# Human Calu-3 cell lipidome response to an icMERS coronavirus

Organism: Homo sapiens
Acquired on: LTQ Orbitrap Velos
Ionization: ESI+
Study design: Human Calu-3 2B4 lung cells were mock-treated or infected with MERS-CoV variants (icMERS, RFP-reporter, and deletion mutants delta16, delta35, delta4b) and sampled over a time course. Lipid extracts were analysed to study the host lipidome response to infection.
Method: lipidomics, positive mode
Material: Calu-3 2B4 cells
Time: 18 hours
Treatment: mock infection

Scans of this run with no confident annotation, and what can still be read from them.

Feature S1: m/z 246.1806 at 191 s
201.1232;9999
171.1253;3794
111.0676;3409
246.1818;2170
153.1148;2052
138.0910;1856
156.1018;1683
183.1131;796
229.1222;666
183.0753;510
Candidate ion formulas, none certain: C11H24N3O3+ (score 0.71, explains 89%). The first would be C11H23N3O3 as [M+H]+. Precursor loses C2H7N to 201.1232. Small ions: 156.1018 C8H14NO2+, 138.0910 C8H12NO+.

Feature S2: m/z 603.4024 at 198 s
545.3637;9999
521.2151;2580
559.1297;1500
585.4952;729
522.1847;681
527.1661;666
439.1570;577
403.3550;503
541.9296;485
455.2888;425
Candidate ion formulas, none certain: C39H55O5+ (score 0.12, explains 33%).

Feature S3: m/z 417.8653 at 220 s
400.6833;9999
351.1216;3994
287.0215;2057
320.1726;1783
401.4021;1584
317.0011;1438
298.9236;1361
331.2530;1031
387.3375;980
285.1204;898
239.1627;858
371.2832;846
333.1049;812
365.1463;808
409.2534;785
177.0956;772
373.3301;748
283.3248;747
Reads as inorganic or metal-containing ion. This scan alone may not settle the call. Confidence 0.78.

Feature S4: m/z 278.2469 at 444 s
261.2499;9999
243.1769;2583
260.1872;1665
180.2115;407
Composition C18H32NO+; not identified further. This ion alone may not settle the call. Much of the strong signal is not assigned to this ion.

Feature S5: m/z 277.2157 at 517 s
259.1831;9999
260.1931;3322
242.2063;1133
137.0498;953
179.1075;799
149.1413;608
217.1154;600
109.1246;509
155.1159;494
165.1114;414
Composition C18H29O2+; not identified further. This scan alone may not settle the call. Much of the strong signal is not assigned to this ion.

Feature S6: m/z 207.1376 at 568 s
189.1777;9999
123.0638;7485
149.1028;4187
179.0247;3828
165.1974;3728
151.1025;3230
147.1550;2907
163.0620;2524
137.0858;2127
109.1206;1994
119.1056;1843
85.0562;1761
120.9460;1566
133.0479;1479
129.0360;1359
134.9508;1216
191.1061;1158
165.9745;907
Composition C13H19O2+; not identified further. This scan alone may not settle the call. Much of the strong signal is not assigned to this ion.

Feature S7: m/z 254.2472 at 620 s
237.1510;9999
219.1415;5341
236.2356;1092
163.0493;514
Ion formula probably C16H32NO+. This scan alone may not settle the call. Much of the strong signal is not assigned to this ion.

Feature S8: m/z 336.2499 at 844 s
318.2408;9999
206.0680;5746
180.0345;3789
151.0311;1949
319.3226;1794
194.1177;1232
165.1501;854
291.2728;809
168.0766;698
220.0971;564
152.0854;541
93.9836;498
Precursor loses H2O to 318.2408.

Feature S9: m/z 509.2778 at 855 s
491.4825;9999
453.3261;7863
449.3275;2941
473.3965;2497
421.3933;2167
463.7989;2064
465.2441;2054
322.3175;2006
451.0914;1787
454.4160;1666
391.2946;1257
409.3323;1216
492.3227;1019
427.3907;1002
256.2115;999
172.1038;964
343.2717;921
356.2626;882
Composition C29H43NaO4P+; not identified further. This ion alone may not settle the call. Much of the strong signal is not assigned to this ion.

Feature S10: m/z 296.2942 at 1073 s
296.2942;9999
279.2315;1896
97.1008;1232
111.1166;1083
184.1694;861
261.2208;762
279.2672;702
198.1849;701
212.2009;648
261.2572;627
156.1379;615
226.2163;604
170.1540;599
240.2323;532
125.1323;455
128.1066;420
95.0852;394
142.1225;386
Composition C19H38NO+; not identified further. Confidence 1.00.

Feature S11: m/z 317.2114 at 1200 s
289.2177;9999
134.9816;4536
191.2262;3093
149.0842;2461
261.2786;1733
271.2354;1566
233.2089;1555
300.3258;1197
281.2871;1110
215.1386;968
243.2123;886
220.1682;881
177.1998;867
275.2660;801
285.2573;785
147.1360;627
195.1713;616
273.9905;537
Composition C20H29O3+; not identified further. This scan alone may not settle the call. Much of the strong signal is not assigned to this ion.

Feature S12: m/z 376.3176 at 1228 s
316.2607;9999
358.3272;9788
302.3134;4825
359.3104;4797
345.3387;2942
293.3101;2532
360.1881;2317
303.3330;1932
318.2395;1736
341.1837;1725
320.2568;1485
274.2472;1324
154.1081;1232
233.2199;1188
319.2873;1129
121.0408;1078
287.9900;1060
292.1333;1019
Small ions: 154.1081 C6H12N5+.

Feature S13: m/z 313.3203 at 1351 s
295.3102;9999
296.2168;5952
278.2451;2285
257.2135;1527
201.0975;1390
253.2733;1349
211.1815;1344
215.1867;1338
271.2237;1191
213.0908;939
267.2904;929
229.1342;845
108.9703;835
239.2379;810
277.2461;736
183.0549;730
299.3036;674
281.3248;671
Ion formula probably C19H41N2O+. Much of the strong signal is not assigned to this ion.

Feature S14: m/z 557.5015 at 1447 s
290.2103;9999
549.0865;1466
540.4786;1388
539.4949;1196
Candidate ion formulas, none certain: C36H65N2O2+ (score 0.87, explains 41%).

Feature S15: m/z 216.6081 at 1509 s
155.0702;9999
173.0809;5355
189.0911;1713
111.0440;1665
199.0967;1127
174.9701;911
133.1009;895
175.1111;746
Unknown.

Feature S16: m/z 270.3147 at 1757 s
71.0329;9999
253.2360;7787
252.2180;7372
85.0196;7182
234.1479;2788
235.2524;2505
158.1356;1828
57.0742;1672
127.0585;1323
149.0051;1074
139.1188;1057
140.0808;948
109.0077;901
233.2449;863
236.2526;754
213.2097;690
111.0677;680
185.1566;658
Ion formula probably C18H40N+. Much of the strong signal is not assigned to this ion.

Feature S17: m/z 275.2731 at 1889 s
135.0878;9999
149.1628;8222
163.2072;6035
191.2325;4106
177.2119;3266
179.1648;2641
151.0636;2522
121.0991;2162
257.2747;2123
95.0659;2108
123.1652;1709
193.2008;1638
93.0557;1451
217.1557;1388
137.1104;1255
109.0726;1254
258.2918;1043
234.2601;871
Composition C20H35+; not identified further. This scan alone may not settle the call. Much of the strong signal is not assigned to this ion.

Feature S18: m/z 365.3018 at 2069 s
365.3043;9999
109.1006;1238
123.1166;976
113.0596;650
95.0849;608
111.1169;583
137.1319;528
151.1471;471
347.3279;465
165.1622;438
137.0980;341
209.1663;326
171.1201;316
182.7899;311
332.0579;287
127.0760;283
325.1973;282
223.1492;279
Small ions: 123.1166 C9H15+, 113.0596 C6H9O2+, 111.1169 C8H15+, 109.1006 C8H13+, 95.0849 C7H11+.

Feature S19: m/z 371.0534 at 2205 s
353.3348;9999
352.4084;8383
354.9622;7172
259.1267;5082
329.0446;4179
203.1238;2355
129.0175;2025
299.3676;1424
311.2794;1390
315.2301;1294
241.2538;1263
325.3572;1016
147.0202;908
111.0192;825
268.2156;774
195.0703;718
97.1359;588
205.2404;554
Reads as metal adduct ion. This scan alone may not settle the call. Confidence 0.76.

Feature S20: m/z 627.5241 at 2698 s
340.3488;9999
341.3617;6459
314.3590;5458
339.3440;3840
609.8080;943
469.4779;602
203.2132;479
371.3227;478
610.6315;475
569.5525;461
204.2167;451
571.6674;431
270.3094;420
Ion formula probably C41H69O4+. The selected precursor is its M+2 isotope peak.

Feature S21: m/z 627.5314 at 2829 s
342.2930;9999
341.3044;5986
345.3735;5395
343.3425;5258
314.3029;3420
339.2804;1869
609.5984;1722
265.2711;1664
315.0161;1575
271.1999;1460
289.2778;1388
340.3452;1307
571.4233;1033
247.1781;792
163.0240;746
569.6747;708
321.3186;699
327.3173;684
Composition C41H71O4+; not identified further. This scan alone may not settle the call.

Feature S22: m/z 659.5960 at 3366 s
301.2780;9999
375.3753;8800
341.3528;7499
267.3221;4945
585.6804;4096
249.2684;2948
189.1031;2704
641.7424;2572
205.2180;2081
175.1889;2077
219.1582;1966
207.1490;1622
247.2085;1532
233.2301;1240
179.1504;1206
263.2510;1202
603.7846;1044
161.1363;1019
Ion formula probably C43H79O4+. Much of the strong signal is not assigned to this ion.

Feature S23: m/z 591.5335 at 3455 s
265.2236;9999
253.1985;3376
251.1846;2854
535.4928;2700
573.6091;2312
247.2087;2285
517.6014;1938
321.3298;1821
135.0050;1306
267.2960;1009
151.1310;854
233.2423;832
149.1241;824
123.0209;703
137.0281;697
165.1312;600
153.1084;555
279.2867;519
Composition C38H71O4+; not identified further. This scan alone may not settle the call. Much of the strong signal is not assigned to this ion.

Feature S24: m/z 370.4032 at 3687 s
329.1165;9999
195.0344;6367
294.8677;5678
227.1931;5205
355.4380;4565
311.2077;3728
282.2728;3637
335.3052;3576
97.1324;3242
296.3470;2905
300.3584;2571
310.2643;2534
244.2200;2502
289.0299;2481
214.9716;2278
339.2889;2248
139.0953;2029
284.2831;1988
Composition C24H52NO+; not identified further. This scan alone may not settle the call. Much of the strong signal is not assigned to this ion.

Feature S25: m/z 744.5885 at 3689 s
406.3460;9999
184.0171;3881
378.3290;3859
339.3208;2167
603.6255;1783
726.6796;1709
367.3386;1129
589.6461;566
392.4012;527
Ion formula probably C42H83NO7P+.
